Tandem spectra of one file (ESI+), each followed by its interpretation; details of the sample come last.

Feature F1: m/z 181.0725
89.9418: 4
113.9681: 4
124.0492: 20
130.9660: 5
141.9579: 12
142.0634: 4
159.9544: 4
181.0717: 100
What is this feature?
The ion is C7H9N4O2+. A better scan would help confirm this. Eluted at 1.8 min.

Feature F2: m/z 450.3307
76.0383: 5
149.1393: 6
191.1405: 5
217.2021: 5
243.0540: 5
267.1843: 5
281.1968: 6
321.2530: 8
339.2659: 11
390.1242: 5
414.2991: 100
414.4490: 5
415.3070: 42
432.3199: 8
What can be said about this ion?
Low-mass fragments fit 149.1393 C5H17N4O+, 76.0383 C2H6NO2+. Eluted at 3.8 min.

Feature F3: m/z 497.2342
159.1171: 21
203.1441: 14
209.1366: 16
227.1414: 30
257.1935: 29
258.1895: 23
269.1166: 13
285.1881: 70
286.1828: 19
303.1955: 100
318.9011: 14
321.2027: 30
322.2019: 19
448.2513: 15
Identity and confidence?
Tentative composition C25H37O10+. A better scan would help confirm this. (p = 0.79). Eluted at 3.0 min.
Peak assignments: 321.2027 = C19H29O4+ (C6H8O6 lost); 303.1955 = C19H27O3+ (C6H10O7 lost); 285.1881 = C19H25O2+; 269.1166 = C17H17O3+; 227.1414 = C16H19O+; 209.1366 = C9H21O5+; 203.1441 = C14H19O+; 159.1171 = C12H15+

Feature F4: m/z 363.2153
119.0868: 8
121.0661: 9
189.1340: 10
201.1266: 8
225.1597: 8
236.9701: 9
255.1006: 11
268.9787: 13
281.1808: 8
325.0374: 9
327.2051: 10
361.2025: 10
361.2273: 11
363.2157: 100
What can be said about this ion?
The ion is C21H31O5+. A better scan would help confirm this. Eluted at 3.1 min.

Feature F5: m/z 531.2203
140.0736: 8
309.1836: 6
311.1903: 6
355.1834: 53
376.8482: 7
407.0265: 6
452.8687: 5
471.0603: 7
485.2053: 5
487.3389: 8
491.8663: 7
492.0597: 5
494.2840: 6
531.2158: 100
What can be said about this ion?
The ion is C26H36NaO10+. A better scan would help confirm this. Eluted at 3.8 min.

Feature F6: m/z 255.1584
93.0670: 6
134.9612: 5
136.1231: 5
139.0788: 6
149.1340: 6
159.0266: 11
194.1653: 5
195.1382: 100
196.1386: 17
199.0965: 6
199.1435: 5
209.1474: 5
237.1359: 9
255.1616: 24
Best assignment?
Tentative composition C12H24NaO4+. A better scan would help confirm this. (p = 0.80). Eluted at 3.7 min.
Peak assignments: 195.1382 = C12H19O2+ (H5NaO2 lost); 149.1340 = C11H17+ (CH7NaO4 lost)

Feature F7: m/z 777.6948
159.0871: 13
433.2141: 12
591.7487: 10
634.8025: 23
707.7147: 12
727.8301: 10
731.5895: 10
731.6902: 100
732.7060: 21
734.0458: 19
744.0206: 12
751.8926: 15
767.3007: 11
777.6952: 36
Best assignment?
The ion is C47H94NaO6+. A better scan would help confirm this. Much of the strong signal is not assigned to this ion. Eluted at 3.4 min.

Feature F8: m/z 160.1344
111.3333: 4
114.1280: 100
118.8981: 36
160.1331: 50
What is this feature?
The ion is C8H18NO2+. A better scan would help confirm this. (p = 0.96). Eluted at 2.3 min.
Peak assignments: 160.1331 = C8H18NO2+ (precursor); 114.1280 = C7H16N+ (CH2O2 lost)

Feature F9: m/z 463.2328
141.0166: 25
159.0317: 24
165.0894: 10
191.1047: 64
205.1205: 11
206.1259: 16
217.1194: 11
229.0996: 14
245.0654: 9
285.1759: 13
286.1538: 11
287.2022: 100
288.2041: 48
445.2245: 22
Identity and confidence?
Tentative composition C25H35O8+. A better scan would help confirm this. (p = 0.76). Eluted at 3.8 min.
Peak assignments: 445.2245 = C25H33O7+ (H2O lost); 287.2022 = C19H27O2+ (C6H8O6 lost); 245.0654 = C10H13O7+; 229.0996 = C18H13+; 205.1205 = C13H17O2+; 191.1047 = C12H15O2+; 165.0894 = C10H13O2+; 141.0166 = C6H5O4+

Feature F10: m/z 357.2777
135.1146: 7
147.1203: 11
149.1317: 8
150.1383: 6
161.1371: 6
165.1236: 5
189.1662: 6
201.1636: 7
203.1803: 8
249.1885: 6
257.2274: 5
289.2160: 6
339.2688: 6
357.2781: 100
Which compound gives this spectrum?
Tentative composition C24H37O2+. Eluted at 4.1 min.

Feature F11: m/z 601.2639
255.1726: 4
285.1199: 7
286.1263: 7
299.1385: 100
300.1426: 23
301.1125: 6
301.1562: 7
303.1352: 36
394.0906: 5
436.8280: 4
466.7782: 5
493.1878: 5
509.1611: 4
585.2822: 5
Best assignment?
Ion C33H37N4O7+, likely [M+H]+ of C33H36N4O7; structure open. Class: Tetrapyrroles and derivatives. (p = 0.87). Eluted at 3.6 min.
Peak assignments: 394.0906 = C21H16NO7+; 301.1125 = C11H17N4O6+; 286.1263 = C13H20NO6+; 285.1199 = C11H17N4O5+

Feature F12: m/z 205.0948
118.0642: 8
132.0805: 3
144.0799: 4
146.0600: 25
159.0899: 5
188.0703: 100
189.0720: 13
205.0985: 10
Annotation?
Likely Tryptophan, NC(Cc1c[nH]c2ccccc12)C(=O)O (C11H12N2O2, [M+H]+). Class: Indoles and derivatives. (p = 0.84). Eluted at 1.5 min.
Peak assignments: 205.0985 = C11H13N2O2+ (precursor); 188.0703 = C11H10NO2+ (NH3 lost); 159.0899 = C10H11N2+ tryptophan immonium; 146.0600 = C9H8NO+ (C2H5NO lost); 144.0799 = C10H10N+ (CH3NO2 lost); 118.0642 = C8H8N+ (C3H5NO2 lost)
Candidates for C11H12N2O2 [M+H]+, with the chance of each: Tryptophan, NC(Cc1c[nH]c2ccccc12)C(=O)O 0.84; none of these 0.16

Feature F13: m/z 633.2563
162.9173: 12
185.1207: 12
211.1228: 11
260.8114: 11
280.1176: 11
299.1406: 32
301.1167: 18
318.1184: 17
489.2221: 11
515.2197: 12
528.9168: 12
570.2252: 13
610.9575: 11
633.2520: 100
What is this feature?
Tentative composition C33H37N4O9+. This spectrum alone may not be enough to confirm it. (p = 0.51). Eluted at 3.7 min.
Peak assignments: 633.2520 = C33H37N4O9+ (precursor); 570.2252 = C32H32N3O7+ (CH5NO2 lost); 318.1184 = C13H20NO8+; 280.1176 = C14H18NO5+; 211.1228 = C14H15N2+

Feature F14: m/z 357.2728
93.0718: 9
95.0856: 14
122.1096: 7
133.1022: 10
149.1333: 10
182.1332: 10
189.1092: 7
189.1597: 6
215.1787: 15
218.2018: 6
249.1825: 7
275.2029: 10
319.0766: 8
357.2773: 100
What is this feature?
Low-mass fragments fit 149.1333 C11H17+, 93.0718 C7H9+. Tentative formulas, best first: C19H37N2O4+ 0.38. Eluted at 4.1 min.

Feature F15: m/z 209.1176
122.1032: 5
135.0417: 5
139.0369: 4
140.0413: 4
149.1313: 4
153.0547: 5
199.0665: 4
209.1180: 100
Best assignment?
Tentative composition C12H17O3+. Eluted at 3.8 min.

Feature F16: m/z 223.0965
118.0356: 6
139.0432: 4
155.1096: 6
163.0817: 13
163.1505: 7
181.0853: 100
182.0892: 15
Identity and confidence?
Ion C12H15O4+, likely [M+H]+ of C12H14O4; structure open. A better scan would help confirm this. (p = 0.91). Eluted at 3.4 min.
Peak assignments: 181.0853 = C10H13O3+ (C2H2O lost)

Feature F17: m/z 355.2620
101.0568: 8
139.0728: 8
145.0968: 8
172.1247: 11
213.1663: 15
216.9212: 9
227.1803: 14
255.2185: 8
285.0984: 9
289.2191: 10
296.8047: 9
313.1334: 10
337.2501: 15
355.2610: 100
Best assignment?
Tentative composition C24H35O2+. A better scan would help confirm this. Eluted at 3.7 min.

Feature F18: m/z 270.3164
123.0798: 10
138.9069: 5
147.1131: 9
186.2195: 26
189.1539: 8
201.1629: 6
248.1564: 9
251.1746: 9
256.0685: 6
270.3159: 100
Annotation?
Tentative composition C18H40N+. Eluted at 4.1 min.

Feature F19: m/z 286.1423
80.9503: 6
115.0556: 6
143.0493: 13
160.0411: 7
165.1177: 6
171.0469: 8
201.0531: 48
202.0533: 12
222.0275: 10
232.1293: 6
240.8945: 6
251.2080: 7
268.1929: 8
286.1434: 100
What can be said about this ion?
Tentatively Piperine, O=C(C=CC=Cc1ccc2c(c1)OCO2)N1CCCCC1 or a related isomer (C17H19NO3, [M+H]+). Class: Benzodioxoles. (p = 0.57). Eluted at 3.9 min.
Peak assignments: 286.1434 = C17H20NO3+ (precursor); 201.0531 = C12H9O3+ (C5H11N lost); 160.0411 = C9H6NO2+ (C8H14O lost); 143.0493 = C10H7O+ (C7H13NO2 lost); 115.0556 = C9H7+ (C8H13NO3 lost)
Candidates for C17H19NO3 [M+H]+, with the chance of each: Piperine, O=C(C=CC=Cc1ccc2c(c1)OCO2)N1CCCCC1 0.33; CC1CCCN1C(=O)C=CC=Cc1ccc2c(c1)OCO2 0.05; O=C(C=CC=Cc1ccc2c(c1)COO2)N1CCCCC1 0.05; none of these 0.57

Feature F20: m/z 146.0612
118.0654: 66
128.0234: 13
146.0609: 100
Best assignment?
The ion is C9H8NO+. A better scan would help confirm this. (p = 0.92). Eluted at 1.4 min.
Peak assignments: 146.0609 = C9H8NO+ (precursor); 118.0654 = C8H8N+ (CO lost)

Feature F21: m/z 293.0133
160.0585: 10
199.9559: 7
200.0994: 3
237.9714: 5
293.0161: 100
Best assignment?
The ion is C9H10N4NaO2S2+. This ion alone may not settle the call. Eluted at 2.5 min.

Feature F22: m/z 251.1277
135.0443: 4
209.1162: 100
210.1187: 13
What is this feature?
The ion is C14H19O4+. A better scan would help confirm this. (p = 0.97). Eluted at 3.9 min.
Peak assignments: 209.1162 = C12H17O3+ (C2H2O lost); 135.0443 = C8H7O2+ (C6H12O2 lost)
Candidates for C14H20O5 [M+H-H2O]+, with the chance of each: CCCCCc1oc(CCC(=O)O)c(C(=O)O)c1C 0.23; none of these 0.77

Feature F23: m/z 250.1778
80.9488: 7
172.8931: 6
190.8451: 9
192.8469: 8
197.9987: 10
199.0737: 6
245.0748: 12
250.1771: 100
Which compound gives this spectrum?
Tentative composition C15H24NO2+. A better scan would help confirm this. Eluted at 3.6 min.

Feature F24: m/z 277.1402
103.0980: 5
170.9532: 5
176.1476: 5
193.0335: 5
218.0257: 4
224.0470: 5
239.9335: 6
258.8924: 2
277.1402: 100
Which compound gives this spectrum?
The ion is C14H22NaO4+. This ion alone may not settle the call. Eluted at 3.7 min.

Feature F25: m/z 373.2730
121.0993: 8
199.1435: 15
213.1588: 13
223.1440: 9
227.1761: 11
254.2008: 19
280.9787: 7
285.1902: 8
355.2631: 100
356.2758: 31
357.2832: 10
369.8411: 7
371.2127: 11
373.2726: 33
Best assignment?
Tentative composition C24H37O3+. Class: Steroids and steroid derivatives. (p = 0.89). Eluted at 3.7 min.
Peak assignments: 373.2726 = C24H37O3+ (precursor); 355.2631 = C24H35O2+ (H2O lost); 121.0993 = C9H13+

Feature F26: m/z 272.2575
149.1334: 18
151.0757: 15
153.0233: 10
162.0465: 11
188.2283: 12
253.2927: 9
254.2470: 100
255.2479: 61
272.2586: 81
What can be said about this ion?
Tentative composition C16H34NO2+. (p = 0.71). Eluted at 3.8 min.
Peak assignments: 272.2586 = C16H34NO2+ (precursor); 254.2470 = C16H32NO+ (H2O lost); 149.1334 = C11H17+ (C5H17NO2 lost)

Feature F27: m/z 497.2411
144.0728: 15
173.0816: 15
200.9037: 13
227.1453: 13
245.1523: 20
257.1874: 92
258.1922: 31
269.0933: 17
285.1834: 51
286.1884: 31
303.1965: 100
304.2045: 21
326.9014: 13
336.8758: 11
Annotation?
Tentative composition C25H37O10+. A better scan would help confirm this. (p = 0.78). Eluted at 3.0 min.
Peak assignments: 303.1965 = C19H27O3+ (C6H10O7 lost); 285.1834 = C19H25O2+; 269.0933 = C20H13O+; 257.1874 = C18H25O+; 245.1523 = C16H21O2+; 227.1453 = C16H19O+; 173.0816 = C8H13O4+

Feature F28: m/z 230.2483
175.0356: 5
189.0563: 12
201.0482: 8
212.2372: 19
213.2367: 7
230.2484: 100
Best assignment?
The ion is C14H32NO+. Eluted at 3.7 min.

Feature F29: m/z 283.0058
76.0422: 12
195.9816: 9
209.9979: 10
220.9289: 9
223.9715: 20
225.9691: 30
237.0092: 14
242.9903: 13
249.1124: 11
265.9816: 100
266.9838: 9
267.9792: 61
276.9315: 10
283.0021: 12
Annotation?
The ion is C11H12BrN2O2+. A better scan would help confirm this. Eluted at 2.6 min.

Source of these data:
Source: Homo sapiens
Mass spectrometer: maXis
Preparation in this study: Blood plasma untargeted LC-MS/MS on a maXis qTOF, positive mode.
Method: LC-MS/MS positive mode maXis
Treatment: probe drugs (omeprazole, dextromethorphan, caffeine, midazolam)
Material: blood plasma
Time: 000 min after dosing
Clinical group: before antibiotics
Title: INN - Drug Metabolism Blood
Tags: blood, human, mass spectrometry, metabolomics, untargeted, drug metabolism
